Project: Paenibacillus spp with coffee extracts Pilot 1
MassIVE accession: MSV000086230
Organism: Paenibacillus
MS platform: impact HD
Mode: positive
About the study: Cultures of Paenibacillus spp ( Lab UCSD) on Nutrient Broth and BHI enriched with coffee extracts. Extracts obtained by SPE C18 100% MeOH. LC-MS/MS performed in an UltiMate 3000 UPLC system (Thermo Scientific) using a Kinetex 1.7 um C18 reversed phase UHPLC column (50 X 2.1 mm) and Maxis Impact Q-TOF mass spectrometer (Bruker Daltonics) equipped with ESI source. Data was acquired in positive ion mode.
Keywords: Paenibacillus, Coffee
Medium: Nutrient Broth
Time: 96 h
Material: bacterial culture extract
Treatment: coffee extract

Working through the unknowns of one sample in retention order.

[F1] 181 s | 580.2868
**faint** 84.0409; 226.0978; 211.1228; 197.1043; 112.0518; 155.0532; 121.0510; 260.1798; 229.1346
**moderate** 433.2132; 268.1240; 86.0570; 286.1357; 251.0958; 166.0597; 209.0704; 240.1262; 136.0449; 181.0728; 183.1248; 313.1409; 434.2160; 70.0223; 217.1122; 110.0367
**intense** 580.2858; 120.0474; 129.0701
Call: No annotation.

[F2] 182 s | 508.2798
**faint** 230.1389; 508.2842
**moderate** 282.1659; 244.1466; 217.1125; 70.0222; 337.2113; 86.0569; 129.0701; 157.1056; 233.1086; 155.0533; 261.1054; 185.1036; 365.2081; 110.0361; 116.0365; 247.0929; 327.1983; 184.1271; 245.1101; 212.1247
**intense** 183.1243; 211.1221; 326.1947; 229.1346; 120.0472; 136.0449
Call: No confident match or formula.

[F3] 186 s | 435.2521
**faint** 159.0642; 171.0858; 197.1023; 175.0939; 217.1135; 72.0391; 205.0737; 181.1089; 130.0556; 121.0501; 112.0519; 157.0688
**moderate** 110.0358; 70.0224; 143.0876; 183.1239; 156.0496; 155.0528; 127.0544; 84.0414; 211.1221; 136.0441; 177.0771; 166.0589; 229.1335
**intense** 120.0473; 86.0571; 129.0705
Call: Fragments with one fitting formula: 127.0544 C10H7+.

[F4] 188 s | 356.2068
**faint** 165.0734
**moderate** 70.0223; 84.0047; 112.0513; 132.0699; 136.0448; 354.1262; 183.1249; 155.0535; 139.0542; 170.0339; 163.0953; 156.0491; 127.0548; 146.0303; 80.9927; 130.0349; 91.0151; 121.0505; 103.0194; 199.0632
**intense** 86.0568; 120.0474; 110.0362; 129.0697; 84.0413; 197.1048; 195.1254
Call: Fragments with one fitting formula: 127.0548 C10H7+.

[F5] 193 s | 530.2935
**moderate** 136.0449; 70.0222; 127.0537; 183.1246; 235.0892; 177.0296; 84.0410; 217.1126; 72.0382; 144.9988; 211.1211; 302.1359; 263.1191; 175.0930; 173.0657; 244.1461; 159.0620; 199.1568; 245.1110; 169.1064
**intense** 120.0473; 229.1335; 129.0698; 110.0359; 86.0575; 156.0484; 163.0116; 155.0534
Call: Fragments with one fitting formula: 127.0537 C10H7+.

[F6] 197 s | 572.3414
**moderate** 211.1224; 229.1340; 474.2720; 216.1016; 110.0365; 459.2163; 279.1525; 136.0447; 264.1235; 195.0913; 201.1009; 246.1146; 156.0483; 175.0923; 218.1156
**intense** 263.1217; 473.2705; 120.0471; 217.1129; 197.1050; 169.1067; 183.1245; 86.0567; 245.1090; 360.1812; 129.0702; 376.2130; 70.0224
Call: No annotation.

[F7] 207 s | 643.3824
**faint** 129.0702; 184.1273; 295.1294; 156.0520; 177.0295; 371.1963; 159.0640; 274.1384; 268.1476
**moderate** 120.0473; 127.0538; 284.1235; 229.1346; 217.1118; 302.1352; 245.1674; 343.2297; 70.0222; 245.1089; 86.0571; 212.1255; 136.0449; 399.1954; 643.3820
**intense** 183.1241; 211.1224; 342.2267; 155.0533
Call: Fragments with one fitting formula: 127.0538 C10H7+.

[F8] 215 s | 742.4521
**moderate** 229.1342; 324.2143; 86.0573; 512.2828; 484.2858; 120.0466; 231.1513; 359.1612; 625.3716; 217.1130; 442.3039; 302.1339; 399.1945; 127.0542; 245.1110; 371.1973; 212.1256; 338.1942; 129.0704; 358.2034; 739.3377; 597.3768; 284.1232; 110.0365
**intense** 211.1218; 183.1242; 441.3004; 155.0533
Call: Fragments with one fitting formula: 127.0542 C10H7+.

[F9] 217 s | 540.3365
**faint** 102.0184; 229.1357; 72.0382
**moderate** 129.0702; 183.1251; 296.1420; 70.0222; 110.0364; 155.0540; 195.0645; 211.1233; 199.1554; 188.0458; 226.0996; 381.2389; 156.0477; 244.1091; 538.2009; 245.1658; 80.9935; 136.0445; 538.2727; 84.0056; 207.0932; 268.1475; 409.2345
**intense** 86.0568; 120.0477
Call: Fragments with one fitting formula: 102.0184 C3H4NO3+.

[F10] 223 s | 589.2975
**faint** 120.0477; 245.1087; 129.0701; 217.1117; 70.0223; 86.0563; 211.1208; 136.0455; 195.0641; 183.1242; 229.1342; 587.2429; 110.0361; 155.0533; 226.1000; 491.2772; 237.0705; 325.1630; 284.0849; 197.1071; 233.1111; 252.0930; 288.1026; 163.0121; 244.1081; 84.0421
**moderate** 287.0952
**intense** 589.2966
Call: Not annotated.

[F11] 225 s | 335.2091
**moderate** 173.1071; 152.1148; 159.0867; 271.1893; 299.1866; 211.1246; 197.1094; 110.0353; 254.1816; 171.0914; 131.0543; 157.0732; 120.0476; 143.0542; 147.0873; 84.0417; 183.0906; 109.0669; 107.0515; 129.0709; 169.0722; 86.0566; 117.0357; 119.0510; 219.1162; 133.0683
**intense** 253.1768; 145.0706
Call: Mass differences fit 2 H2O to 299.1866. Fragments with one fitting formula: 173.1071 C11H13N2+, 171.0914 C11H11N2+.

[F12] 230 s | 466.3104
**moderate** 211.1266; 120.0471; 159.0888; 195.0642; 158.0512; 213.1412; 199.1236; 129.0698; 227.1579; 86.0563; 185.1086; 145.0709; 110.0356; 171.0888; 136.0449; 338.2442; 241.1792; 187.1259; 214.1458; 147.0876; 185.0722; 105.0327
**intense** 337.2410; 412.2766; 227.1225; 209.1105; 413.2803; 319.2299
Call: Mass differences fit 3 H2O to 412.2766.

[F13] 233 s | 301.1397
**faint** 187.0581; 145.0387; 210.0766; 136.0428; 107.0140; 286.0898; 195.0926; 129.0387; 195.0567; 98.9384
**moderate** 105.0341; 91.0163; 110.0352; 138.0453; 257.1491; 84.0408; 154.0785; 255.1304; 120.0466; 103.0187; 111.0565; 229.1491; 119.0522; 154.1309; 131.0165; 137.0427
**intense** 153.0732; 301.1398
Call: Mass differences fit CO2 to 257.1491.

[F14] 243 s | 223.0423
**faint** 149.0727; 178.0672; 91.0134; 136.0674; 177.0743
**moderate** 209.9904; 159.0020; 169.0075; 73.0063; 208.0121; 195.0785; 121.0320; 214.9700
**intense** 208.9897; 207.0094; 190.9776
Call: Reads as inorganic or metal-containing ion. A better scan would help confirm this.

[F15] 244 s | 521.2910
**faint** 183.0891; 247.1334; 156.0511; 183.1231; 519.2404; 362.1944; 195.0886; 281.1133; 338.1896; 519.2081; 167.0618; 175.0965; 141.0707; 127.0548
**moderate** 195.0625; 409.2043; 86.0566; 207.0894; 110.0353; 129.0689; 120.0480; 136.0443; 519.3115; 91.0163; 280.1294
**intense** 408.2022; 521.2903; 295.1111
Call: Fragments with one fitting formula: 141.0707 C11H9+, 127.0548 C10H7+.

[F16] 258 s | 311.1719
**faint** 111.0090; 84.0405; 98.9385; 166.1320; 110.0349 [C4H4N3O+]; 116.9522; 121.0675; 119.0517; 192.0846; 120.0470; 193.0607 [C9H9N2O3+ (loss of C5H14N2O)]; 81.0299; 266.1082; 109.0277 [C6H5O2+]; 129.0729; 91.0161; 105.0342 [C7H5O+]; 145.0706; 147.0869 [C4H11N4O2+ (loss of C10H12O2)]
**moderate** 153.0266; 93.0307; 210.0977; 237.0911; 191.0796; 181.0989; 163.0852; 95.0478 [C4H5N3+•]
**intense** 209.0952 [C13H11N3+•]
Call: Tentative composition C14H23N4O4+.

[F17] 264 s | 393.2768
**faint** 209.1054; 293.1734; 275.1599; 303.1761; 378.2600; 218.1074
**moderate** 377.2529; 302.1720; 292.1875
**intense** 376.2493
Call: Mass differences fit NH3 to 376.2493. Formula candidates: C22H37N2O4+ (score 0.61, explains 44%). Top candidate: [M+H]+ of C22H36N2O4. Under C22H37N2O4+: main product ions: 376.2493 C22H34NO4+, 293.1734 C17H25O4+.

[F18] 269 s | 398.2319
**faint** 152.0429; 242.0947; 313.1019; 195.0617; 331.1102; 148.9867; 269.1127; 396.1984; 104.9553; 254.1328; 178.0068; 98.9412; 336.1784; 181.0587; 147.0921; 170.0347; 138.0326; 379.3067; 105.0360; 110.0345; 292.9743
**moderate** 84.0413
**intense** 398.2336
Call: Tentative composition C24H32NO4+. A better scan would help confirm this.

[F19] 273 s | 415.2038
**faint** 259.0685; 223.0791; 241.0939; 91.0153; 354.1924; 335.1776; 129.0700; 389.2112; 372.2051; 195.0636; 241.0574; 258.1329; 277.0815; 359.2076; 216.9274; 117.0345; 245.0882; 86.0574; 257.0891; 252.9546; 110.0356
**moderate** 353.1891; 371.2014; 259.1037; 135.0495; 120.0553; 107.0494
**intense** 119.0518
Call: Fragments with one fitting formula: 107.0494 C7H7O+.
